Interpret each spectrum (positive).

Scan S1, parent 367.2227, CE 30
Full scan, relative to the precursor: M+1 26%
m/z: 367.223 | I: 100 "C19H31N2O5+ (precursor)" / m/z: 304.191 | I: 64 "C18H26NO3+ loss of CH5NO2" / m/z: 84.081 | I: 20 "C5H10N+" / m/z: 238.044 | I: 18 / m/z: 165.000 | I: 16 / m/z: 286.180 | I: 15 "C18H24NO2+ loss of CH7NO3" /
m/z: 240.175 | I: 15 "C17H22N+" / m/z: 148.112 | I: 11 "C10H14N+" / m/z: 68.025 | I: 10 / m/z: 268.169 | I: 10 "C18H22NO+ loss of CH9NO4"
Annotation?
Ion formula probably C19H31N2O5+. RT 497 s.

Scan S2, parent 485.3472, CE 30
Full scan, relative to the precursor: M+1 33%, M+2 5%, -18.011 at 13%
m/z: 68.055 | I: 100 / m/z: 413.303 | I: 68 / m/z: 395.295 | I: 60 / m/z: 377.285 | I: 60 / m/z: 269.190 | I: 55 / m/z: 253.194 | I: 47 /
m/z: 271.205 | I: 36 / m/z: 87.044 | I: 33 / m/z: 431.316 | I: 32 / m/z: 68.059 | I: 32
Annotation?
Ion formula probably C27H49O7+. RT 500 s.

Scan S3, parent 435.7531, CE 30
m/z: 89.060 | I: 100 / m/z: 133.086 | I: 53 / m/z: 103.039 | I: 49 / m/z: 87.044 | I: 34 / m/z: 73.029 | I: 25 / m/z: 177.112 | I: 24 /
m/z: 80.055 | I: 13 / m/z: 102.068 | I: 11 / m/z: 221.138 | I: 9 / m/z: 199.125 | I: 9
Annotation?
By mass alone: 103.039 C4H7O3+, 89.060 C4H9O2+, 87.044 C4H7O2+, 73.029 C3H5O2+. Commonly read as 89.060 (polyethylene glycol unit), though other structures fit. The spectrum may be mixed. RT 500 s.

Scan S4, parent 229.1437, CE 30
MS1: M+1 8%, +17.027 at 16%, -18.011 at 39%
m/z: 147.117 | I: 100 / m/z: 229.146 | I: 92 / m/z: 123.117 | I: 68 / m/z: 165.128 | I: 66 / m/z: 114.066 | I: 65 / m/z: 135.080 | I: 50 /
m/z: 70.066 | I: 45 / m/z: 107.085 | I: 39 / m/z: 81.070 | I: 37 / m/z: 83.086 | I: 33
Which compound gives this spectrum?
Mass differences fit CH2O2 + H2O to 165.128, C6H10O4 to 83.086. By mass alone: 165.128 C11H17O+, 123.117 C9H15+, 107.085 C8H11+, 83.086 C6H11+, 81.070 C6H9+, 70.066 C4H8N+. Commonly read as 70.066 (proline immonium), though other structures fit. RT 501 s.

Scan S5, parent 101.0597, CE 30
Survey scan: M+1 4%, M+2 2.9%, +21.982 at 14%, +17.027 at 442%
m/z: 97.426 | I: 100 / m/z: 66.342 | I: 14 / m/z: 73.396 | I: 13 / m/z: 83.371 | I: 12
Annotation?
Ion formula probably C5H9O2+. A better scan would help confirm this. Some main peaks are unassigned, so the spectrum may be mixed. RT 501 s.

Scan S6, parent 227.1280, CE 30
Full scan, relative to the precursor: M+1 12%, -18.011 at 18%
m/z: 169.086 | I: 100 "C9H13O3+ loss of C3H6O" / m/z: 67.964 | I: 47 / m/z: 163.112 | I: 39 "C11H15O+ loss of CH2O2 + H2O" / m/z: 114.091 | I: 32 / m/z: 107.086 | I: 28 "C8H11+" / m/z: 181.122 | I: 22 "C11H17O2+ loss of CH2O2" /
m/z: 121.102 | I: 21 "C9H13+" / m/z: 85.065 | I: 19 "C5H9O+" / m/z: 157.993 | I: 19 / m/z: 97.065 | I: 19 "C6H9O+"
Identity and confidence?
Likely formula C12H18O4 ([M+H]+, ion C12H19O4+). RT 506 s.

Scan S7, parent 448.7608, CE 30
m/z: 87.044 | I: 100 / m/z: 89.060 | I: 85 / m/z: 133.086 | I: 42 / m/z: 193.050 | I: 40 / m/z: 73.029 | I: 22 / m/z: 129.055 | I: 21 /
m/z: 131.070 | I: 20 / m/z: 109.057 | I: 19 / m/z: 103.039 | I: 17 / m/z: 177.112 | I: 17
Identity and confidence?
By mass alone: 131.070 C6H11O3+, 129.055 C6H9O3+, 103.039 C4H7O3+, 89.060 C4H9O2+, 87.044 C4H7O2+, 73.029 C3H5O2+. Commonly read as 89.060 (polyethylene glycol unit), though other structures fit. The spectrum may be mixed. RT 507 s.

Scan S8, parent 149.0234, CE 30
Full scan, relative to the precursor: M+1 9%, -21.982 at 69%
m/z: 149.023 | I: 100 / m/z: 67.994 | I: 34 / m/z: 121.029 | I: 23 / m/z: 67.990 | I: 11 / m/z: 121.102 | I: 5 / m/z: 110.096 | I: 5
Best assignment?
Ion formula probably C8H5O3+. RT 508 s.

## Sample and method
Mass spectrometer: Thermo Scientific Q Exactive Plus
Repository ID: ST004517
